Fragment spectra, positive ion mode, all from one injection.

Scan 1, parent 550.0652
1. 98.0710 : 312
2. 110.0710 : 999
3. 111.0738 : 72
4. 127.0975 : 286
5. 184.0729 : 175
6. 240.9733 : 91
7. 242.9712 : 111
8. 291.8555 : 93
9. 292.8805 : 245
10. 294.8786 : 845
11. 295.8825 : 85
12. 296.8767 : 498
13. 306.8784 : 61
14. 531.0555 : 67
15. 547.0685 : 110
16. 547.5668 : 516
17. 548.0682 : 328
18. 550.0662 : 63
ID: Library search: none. No confident formula. By mass alone: 127.0975 C5H11N4+, 110.0710 C5H8N3+, 98.0710 C4H8N3+. Possible markers: 110.0710 (histidine immonium). RT = 11.9 min

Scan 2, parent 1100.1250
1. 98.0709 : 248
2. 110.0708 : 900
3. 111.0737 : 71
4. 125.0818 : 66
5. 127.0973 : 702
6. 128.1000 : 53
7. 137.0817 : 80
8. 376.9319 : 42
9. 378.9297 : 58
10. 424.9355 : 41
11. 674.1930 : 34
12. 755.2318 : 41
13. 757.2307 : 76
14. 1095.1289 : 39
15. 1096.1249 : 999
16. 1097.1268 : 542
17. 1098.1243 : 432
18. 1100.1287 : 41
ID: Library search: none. No confident formula. By mass alone: 127.0973 C5H11N4+, 125.0818 C5H9N4+, 110.0708 C5H8N3+, 98.0709 C4H8N3+. Possible markers: 110.0708 (histidine immonium). RT = 11.9 min

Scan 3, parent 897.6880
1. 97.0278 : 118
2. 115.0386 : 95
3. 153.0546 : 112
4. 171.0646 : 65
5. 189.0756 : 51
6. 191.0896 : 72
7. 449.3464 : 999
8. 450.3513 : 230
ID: C48H97O14+; most likely C24H48O7 as [2M+H]+. No structure assigned. Another ion of the same compound would help confirm this. Confidence 0.85. RT = 12.0 min.
Fragment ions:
- m/z 97.0278 C5H5O2+
- m/z 115.0386 C5H7O3+
- m/z 153.0546 C8H9O3+
- m/z 171.0646 C8H11O4+
- m/z 189.0756 C8H13O5+
- m/z 449.3464 C24H49O7+

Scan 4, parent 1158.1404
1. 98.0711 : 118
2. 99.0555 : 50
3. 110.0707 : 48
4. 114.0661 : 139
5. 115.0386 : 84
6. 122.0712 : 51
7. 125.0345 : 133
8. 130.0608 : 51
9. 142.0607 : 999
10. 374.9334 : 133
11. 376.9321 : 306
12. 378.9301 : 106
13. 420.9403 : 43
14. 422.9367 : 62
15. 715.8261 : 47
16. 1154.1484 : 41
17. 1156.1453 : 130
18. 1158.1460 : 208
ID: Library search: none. No confident formula. By mass alone: 142.0607 C5H8N3O2+, 125.0345 C5H5N2O2+, 115.0386 C5H7O3+. RT = 12.0 min

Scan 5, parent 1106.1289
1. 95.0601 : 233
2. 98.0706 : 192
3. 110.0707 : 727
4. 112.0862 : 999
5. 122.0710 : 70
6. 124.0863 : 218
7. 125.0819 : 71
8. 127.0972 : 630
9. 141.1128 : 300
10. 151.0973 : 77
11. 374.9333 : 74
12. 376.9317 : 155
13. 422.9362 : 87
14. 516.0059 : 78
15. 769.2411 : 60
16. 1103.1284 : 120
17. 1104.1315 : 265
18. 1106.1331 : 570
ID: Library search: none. No confident formula. By mass alone: 141.1128 C6H13N4+, 127.0972 C5H11N4+, 125.0819 C5H9N4+, 124.0863 C6H10N3+, 122.0710 C6H8N3+, 112.0862 C5H10N3+, 110.0707 C5H8N3+, 98.0706 C4H8N3+, 95.0601 C5H7N2+. Possible markers: 110.0707 (histidine immonium). RT = 12.2 min

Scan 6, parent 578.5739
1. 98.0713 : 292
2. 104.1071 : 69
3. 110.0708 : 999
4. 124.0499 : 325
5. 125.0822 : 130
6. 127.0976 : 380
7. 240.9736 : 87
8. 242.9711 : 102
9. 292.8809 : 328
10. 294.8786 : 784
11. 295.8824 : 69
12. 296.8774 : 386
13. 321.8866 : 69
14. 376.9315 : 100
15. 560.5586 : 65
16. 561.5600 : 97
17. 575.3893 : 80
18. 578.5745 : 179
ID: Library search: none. No confident formula. By mass alone: 124.0499 C5H6N3O+, 110.0708 C5H8N3+, 104.1071 C5H14NO+. Possible markers: 110.0708 (histidine immonium). RT = 12.4 min

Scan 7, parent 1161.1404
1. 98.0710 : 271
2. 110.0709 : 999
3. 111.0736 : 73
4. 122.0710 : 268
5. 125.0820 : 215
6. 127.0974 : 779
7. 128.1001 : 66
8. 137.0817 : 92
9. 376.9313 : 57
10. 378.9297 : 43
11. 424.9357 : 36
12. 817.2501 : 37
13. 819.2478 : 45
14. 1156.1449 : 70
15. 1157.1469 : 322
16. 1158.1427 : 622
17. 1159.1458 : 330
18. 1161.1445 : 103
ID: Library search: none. No confident formula. By mass alone: 127.0974 C5H11N4+, 122.0710 C6H8N3+, 110.0709 C5H8N3+, 98.0710 C4H8N3+. Possible markers: 110.0709 (histidine immonium). RT = 12.4 min

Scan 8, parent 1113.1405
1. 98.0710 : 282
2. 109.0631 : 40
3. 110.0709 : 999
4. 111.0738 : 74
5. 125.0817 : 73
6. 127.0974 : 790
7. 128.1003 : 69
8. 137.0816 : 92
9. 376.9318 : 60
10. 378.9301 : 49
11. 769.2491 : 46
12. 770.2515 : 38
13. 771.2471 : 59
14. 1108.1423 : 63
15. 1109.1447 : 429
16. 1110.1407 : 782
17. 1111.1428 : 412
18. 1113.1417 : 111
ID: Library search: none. No confident formula. By mass alone: 127.0974 C5H11N4+, 125.0817 C5H9N4+, 110.0709 C5H8N3+, 98.0710 C4H8N3+. Possible markers: 110.0709 (histidine immonium). RT = 12.6 min

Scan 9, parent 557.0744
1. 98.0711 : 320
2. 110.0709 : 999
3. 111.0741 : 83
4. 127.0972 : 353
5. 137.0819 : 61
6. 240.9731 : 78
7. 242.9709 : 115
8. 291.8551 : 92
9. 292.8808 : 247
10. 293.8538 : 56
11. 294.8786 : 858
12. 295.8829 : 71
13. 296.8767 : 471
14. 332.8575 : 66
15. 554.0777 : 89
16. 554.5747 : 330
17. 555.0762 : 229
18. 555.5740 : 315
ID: Reads as inorganic or metal-containing ion. Confidence 0.80. RT = 12.7 min

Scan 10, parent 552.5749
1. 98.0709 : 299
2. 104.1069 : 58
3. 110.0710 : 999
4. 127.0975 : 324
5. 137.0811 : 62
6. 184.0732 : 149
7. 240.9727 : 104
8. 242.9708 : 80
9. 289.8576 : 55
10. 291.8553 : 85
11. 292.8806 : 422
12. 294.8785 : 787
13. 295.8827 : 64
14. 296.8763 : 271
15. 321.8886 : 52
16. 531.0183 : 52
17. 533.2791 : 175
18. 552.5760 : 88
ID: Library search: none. No confident formula. By mass alone: 127.0975 C5H11N4+, 110.0710 C5H8N3+, 104.1069 C5H14NO+, 98.0709 C4H8N3+. Possible markers: 110.0710 (histidine immonium). RT = 12.7 min

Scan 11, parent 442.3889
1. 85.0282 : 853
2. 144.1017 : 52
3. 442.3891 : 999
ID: Ion formula C26H52NO4+; adduct and structure open. Class: Fatty Acyls. Confidence 1.00. RT = 12.9 min.
Fragment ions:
- m/z 85.0282 C4H5O2+
- m/z 144.1017 C7H14NO2+
- m/z 442.3891 C26H52NO4+ (precursor)

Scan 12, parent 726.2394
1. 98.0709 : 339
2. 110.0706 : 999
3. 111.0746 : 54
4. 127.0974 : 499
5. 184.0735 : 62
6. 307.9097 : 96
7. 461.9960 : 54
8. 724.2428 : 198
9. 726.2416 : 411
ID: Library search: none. No confident formula. By mass alone: 127.0974 C5H11N4+, 110.0706 C5H8N3+, 98.0709 C4H8N3+. Possible markers: 110.0706 (histidine immonium). RT = 13.0 min

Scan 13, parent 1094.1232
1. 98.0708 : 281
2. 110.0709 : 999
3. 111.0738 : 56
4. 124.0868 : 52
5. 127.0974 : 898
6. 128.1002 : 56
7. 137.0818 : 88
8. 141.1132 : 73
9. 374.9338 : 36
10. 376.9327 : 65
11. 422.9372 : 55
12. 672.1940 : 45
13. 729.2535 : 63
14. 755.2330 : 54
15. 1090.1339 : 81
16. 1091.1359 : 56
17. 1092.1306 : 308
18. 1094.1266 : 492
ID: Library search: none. No confident formula. By mass alone: 127.0974 C5H11N4+, 110.0709 C5H8N3+, 98.0708 C4H8N3+. Possible markers: 110.0709 (histidine immonium). RT = 13.4 min

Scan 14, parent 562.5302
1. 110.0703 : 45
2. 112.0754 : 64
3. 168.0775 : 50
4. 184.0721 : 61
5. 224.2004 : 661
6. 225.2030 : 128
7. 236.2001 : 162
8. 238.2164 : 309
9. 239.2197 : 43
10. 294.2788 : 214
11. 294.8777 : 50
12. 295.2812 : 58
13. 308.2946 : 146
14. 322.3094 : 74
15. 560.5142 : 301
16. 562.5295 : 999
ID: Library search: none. Formula candidates: C35H68N3O2+ 0.43. By mass alone: 110.0703 C5H8N3+. RT = 13.7 min

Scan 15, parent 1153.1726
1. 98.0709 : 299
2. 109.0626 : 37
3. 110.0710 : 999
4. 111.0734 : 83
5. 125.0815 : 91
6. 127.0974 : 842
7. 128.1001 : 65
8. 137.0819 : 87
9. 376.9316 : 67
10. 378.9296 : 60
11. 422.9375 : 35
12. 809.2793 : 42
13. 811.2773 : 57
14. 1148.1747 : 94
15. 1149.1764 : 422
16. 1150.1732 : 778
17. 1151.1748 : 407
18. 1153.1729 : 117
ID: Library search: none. No confident formula. By mass alone: 127.0974 C5H11N4+, 125.0815 C5H9N4+, 110.0710 C5H8N3+, 98.0709 C4H8N3+. Possible markers: 110.0710 (histidine immonium). RT = 13.7 min

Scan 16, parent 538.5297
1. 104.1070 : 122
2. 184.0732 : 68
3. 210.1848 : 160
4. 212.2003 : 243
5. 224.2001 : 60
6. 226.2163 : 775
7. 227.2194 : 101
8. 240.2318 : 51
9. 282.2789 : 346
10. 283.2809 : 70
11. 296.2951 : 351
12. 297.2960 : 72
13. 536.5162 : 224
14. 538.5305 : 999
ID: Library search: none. Formula candidates: C33H68N3O2+ 0.24. By mass alone: 104.1070 C5H14NO+. Possible markers: 104.1070 (choline). RT = 13.9 min

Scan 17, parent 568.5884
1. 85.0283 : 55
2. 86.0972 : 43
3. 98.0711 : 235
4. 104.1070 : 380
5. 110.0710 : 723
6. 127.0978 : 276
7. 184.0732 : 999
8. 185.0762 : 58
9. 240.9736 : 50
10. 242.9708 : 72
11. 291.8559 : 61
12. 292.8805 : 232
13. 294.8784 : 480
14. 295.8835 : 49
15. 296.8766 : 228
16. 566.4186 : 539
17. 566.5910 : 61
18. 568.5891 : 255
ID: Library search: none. No confident formula. By mass alone: 110.0710 C5H8N3+, 104.1070 C5H14NO+, 85.0283 C4H5O2+. Possible markers: 110.0710 (histidine immonium), 104.1070 (choline). RT = 13.9 min

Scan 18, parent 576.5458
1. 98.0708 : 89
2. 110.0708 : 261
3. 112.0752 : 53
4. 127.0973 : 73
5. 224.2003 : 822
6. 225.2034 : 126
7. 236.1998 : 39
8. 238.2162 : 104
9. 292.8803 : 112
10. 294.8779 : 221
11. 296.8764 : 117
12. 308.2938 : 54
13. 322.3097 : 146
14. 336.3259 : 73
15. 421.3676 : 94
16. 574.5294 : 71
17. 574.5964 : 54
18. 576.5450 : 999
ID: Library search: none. Formula candidates: C36H70N3O2+ 0.33. By mass alone: 127.0973 C5H11N4+, 110.0708 C5H8N3+, 98.0708 C4H8N3+. Possible markers: 110.0708 (histidine immonium). RT = 14.2 min

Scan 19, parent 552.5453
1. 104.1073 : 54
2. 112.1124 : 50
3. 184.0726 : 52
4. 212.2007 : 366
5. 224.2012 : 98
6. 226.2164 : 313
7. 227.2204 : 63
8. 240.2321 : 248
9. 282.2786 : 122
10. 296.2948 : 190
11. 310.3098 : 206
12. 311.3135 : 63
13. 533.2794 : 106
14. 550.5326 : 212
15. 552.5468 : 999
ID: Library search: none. Formula candidates: C34H70N3O2+ 0.20. By mass alone: 112.1124 C7H14N+, 104.1073 C5H14NO+. RT = 14.4 min

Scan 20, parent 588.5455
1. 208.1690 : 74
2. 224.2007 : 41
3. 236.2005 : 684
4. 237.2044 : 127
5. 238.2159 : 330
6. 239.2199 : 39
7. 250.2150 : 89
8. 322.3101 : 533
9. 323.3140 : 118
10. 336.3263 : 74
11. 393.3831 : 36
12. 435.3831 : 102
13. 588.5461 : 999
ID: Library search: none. Formula candidates: C37H70N3O2+ 0.24. RT = 14.7 min

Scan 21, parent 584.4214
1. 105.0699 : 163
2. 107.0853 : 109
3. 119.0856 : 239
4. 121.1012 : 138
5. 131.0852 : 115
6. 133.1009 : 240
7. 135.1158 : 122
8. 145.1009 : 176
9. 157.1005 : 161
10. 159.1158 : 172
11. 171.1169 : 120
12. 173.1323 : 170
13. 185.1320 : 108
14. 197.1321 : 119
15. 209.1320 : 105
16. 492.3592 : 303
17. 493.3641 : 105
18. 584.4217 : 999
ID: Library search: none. Formula candidates: C38H54N3O2+ 0.10. By mass alone: 173.1323 C13H17+, 171.1169 C13H15+, 159.1158 C12H15+, 157.1005 C12H13+, 145.1009 C11H13+, 135.1158 C10H15+, 133.1009 C10H13+, 131.0852 C10H11+, 121.1012 C9H13+, 119.0856 C9H11+, 107.0853 C8H11+, 105.0699 C8H9+. RT = 15.3 min

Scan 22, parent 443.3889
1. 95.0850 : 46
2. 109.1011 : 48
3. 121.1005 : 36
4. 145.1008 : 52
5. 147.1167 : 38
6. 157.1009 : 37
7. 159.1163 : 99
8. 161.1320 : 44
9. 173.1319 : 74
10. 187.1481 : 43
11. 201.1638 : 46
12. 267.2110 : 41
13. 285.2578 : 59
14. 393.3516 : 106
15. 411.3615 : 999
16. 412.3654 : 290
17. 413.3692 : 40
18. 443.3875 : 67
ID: C30H51O2+; most likely C30H50O2 as [M+H]+. No structure assigned. Confidence 0.83. RT = 15.6 min.
Fragment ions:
- m/z 95.0850 C7H11+
- m/z 109.1011 C8H13+
- m/z 145.1008 C11H13+
- m/z 159.1163 C12H15+
- m/z 161.1320 C12H17+
- m/z 173.1319 C13H17+
- m/z 187.1481 C14H19+
- m/z 201.1638 C15H21+
- m/z 285.2578 C21H33+
- m/z 393.3516 C29H45+
- m/z 411.3615 C29H47O+
- m/z 443.3875 C30H51O2+ (precursor)

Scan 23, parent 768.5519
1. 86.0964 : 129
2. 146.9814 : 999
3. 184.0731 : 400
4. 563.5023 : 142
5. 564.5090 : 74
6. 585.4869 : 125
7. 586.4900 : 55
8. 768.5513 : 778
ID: C41H80NNaO8P+; most likely C41H80NO8P as [M+Na]+. No structure assigned. Confidence 0.71. RT = 16.0 min.
Fragment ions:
- m/z 86.0964 C5H12N+
- m/z 146.9814 C2H5NaO4P+
- m/z 768.5513 C41H80NNaO8P+ (precursor)

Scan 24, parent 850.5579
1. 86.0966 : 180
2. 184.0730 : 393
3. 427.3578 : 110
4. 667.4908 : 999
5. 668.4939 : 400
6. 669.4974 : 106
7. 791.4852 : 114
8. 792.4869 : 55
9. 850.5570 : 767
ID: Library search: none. No confident formula. Neutral losses: C3H9N to 791.4852. By mass alone: 86.0966 C5H12N+. RT = 16.3 min

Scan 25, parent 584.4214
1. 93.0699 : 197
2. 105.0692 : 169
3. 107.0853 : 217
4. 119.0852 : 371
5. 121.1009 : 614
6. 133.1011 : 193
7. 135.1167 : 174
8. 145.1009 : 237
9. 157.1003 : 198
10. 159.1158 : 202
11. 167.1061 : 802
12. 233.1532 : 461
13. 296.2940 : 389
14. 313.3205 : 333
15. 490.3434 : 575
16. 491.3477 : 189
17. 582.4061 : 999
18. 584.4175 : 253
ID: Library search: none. Formula candidates: C38H54N3O2+ 0.10. By mass alone: 159.1158 C12H15+, 157.1003 C12H13+, 145.1009 C11H13+, 135.1167 C10H15+, 133.1011 C10H13+, 121.1009 C9H13+, 119.0852 C9H11+, 107.0853 C8H11+, 105.0692 C8H9+, 93.0699 C7H9+. RT = 16.4 min

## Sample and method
Source: Iotrochota (sponge)
Preparation in this study: Freeze-dried sponge tissue extracted in dichloromethane-methanol 1:1, resuspended in methanol; C18 reversed-phase UPLC, Bruker ImpactII Qq-TOF, positive ESI, data-dependent MS/MS.
Method: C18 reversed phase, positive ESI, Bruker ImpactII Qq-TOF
Extract: dichloromethane-methanol (1:1)
Setting: Solomon Islands
Material: frozen sponge tissue
Study: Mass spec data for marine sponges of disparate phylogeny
